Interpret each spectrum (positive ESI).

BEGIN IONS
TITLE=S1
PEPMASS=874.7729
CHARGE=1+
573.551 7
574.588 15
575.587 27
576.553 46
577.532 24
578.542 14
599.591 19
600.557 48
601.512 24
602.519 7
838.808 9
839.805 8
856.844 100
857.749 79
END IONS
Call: Ion formula probably C55H102NO6+. What was isolated is the M+2 isotope of that ion. Retention 1631 s.

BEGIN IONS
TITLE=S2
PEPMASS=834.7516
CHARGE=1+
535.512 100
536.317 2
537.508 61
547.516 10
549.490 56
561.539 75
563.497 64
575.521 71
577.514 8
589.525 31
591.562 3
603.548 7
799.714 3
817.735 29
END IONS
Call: Ion formula probably C52H100NO6+. Retention 1635 s.

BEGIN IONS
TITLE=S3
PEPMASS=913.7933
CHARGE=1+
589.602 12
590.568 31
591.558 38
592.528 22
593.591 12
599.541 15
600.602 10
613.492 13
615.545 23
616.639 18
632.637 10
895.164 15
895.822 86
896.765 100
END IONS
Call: Ion formula probably C57H105N2O6+. Another ion of the same compound would help confirm this. Estimated probability 0.85. Retention 1637 s.
Assigned peaks: 589.602: C39H77N2O+ | 592.528: C37H70NO4+ | 593.591: C42H75N+• | 599.541: C40H71O3+ | 613.492: C38H65N2O4+ | 615.545: C39H71N2O3+ | 616.639: C42H82NO+ | 896.765: C57H102NO6+ (loss of NH3)

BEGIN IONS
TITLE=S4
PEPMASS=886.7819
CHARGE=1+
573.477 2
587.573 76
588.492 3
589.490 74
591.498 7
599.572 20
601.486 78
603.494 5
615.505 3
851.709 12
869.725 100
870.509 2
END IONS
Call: Ion formula probably C56H104NO6+. Some main peaks are unassigned, so the spectrum may be mixed. Retention 1639 s.

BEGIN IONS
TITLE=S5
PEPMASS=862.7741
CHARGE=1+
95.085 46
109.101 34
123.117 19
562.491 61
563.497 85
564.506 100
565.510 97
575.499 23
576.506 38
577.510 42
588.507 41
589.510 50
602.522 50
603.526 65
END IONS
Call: Ion formula probably C54H102NO6+. What was isolated is the M+2 isotope of that ion. Retention 1640 s.

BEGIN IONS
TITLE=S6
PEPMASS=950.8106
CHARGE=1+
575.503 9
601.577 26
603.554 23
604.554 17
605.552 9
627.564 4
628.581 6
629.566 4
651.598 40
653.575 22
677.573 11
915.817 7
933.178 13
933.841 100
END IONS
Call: Ion formula probably C61H108NO6+. Retention 1641 s.

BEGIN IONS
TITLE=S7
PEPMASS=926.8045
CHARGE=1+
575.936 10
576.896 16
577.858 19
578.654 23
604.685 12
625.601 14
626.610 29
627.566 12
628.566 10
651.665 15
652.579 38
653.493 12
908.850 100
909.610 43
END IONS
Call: The ion is C59H106NO6+. What was isolated is the M+2 isotope of that ion. Retention 1641 s.

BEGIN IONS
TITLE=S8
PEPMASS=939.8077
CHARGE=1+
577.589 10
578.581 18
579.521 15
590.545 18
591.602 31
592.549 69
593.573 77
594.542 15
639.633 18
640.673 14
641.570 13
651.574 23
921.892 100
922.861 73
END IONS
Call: Ion formula probably C59H107N2O6+. Another ion of the same compound would help confirm this. Retention 1645 s.

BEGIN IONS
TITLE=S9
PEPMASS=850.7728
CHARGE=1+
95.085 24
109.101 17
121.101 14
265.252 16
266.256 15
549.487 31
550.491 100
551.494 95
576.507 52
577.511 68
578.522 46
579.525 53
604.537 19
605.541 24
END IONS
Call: The ion is C53H102NO6+. What was isolated is the M+2 isotope of that ion. Retention 1647 s.

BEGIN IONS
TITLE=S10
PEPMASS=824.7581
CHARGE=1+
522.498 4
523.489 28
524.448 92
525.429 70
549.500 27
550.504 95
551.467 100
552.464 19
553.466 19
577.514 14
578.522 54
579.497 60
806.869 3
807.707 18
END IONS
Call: Ion formula probably C51H100NO6+. What was isolated is the M+2 isotope of that ion. Retention 1649 s.

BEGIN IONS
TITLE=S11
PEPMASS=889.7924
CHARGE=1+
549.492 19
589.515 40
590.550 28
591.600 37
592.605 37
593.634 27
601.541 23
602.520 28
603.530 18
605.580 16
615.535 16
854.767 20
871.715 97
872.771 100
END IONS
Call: Ion formula probably C55H105N2O6+. Another ion of the same compound would help confirm this. Estimated probability 0.62. Retention 1650 s.
Assigned peaks: 589.515: C33H69N2O6+ | 590.550: C38H72NO3+ | 593.634: C39H81N2O+ | 601.541: C36H73O6+ | 603.530: C34H71N2O6+ | 615.535: C40H71O4+ | 872.771: C55H102NO6+ (loss of NH3)

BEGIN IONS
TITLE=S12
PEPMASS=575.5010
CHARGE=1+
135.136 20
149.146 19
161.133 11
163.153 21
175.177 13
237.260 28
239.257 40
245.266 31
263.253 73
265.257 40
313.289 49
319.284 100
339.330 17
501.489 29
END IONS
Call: Ion formula probably C37H67O4+. Some main peaks are unassigned, so the spectrum may be mixed. Retention 1652 s.

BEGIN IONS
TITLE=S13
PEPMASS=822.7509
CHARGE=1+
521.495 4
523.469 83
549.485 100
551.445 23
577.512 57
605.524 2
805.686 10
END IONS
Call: The ion is C51H100NO6+. This scan alone may not settle the call. Retention 1653 s.

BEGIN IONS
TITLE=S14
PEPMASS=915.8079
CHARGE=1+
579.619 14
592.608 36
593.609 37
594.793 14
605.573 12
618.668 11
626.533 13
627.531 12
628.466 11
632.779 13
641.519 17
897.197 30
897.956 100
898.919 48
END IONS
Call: Ion formula probably C57H107N2O6+. Another ion of the same compound would help confirm this. Retention 1654 s.

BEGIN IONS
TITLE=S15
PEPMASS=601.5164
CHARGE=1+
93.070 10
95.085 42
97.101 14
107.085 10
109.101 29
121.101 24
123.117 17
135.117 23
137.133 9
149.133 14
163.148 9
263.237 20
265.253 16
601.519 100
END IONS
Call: Ion formula probably C39H69O4+. Estimated probability 0.85. Retention 1655 s.
Assigned peaks: 93.070: C7H9+ | 95.085: C7H11+ | 97.101: C7H13+ | 107.085: C8H11+ | 109.101: C8H13+ | 121.101: C9H13+ | 123.117: C9H15+ | 135.117: C10H15+ | 137.133: C10H17+ | 149.133: C11H17+ | 163.148: C12H19+ | 263.237: C18H31O+ | 265.253: C18H33O+ | 601.519: precursor

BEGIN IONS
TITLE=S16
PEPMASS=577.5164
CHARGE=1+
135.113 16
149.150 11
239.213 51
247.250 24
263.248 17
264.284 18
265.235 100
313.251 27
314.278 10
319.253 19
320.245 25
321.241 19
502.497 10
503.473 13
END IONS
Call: The ion is C37H69O4+. This scan alone may not settle the call. Some main peaks are unassigned, so the spectrum may be mixed. Retention 1655 s.

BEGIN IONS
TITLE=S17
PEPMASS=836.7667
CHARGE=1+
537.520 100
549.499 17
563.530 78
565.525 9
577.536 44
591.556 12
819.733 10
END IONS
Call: The ion is C52H102NO6+. This scan alone may not settle the call. Retention 1660 s.

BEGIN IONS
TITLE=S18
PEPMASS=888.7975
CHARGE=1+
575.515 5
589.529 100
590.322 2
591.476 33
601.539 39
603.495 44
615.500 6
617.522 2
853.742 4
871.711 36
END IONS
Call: The ion is C56H106NO6+. This scan alone may not settle the call. Estimated probability 0.90. Retention 1664 s.
Assigned peaks: 601.539: C36H73O6+ | 603.495: C38H67O5+

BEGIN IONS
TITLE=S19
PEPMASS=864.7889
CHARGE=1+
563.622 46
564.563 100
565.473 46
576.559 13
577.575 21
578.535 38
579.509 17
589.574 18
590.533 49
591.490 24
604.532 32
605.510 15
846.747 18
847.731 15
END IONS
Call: Ion formula probably C54H104NO6+. What was isolated is the M+2 isotope of that ion. Retention 1664 s.

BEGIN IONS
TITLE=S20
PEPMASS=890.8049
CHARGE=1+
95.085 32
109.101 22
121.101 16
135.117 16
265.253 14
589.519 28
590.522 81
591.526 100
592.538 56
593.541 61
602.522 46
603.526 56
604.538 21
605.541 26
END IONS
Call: Ion formula probably C56H106NO6+. What was isolated is the M+2 isotope of that ion. Retention 1666 s.

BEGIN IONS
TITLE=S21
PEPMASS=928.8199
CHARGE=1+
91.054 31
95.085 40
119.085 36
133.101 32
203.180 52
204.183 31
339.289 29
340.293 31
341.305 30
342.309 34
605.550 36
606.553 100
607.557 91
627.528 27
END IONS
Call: The ion is C59H108NO6+. What was isolated is the M+2 isotope of that ion. Estimated probability 0.91. Retention 1673 s.

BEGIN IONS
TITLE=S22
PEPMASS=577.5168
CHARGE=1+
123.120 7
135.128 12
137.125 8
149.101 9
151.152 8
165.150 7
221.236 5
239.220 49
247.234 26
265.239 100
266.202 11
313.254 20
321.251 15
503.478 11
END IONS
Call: Ion formula probably C37H69O4+. This scan alone may not settle the call. Some main peaks are unassigned, so the spectrum may be mixed. Retention 1677 s.

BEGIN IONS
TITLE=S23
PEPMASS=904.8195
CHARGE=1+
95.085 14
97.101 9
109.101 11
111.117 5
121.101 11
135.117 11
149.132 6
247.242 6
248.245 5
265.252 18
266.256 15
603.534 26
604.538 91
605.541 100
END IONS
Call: Ion formula probably C57H108NO6+. What was isolated is the M+2 isotope of that ion. Retention 1677 s.

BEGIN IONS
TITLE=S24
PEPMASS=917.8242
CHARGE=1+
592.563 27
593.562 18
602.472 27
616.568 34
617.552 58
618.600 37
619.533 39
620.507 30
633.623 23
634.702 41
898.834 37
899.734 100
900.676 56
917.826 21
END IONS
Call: Ion formula probably C57H109N2O6+. Another ion of the same compound would help confirm this. Retention 1677 s.

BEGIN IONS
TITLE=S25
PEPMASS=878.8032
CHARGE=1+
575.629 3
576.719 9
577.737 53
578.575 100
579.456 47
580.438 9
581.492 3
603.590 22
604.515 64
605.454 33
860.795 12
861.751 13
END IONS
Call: Ion formula probably C55H106NO6+. What was isolated is the M+2 isotope of that ion. Retention 1683 s.

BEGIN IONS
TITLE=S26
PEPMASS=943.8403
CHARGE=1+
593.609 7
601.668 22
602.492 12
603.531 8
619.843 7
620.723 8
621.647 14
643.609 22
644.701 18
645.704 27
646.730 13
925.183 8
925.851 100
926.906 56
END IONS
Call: Ion formula probably C59H111N2O6+. Another ion of the same compound would help confirm this. Retention 1686 s.

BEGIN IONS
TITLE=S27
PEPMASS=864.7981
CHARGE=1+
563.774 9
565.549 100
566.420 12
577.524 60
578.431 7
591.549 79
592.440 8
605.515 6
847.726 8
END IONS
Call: Ion formula probably C54H106NO6+. Retention 1688 s.

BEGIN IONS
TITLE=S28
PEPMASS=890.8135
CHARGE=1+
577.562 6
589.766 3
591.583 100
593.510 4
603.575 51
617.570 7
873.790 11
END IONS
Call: The ion is C56H108NO6+. This scan alone may not settle the call. Retention 1689 s.

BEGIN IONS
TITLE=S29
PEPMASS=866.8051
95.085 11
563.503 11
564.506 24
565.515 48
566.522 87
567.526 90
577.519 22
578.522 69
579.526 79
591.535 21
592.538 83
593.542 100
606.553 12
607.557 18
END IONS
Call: The ion is C54H106NO6+. What was isolated is the M+2 isotope of that ion. Retention 1694 s.

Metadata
Organism or sample type: Homo sapiens
Preparation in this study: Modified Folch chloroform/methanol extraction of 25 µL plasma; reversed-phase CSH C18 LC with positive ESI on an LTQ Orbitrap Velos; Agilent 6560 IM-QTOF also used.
Extract: modified Folch chloroform/methanol
Method: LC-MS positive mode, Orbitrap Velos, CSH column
Material: plasma
Title: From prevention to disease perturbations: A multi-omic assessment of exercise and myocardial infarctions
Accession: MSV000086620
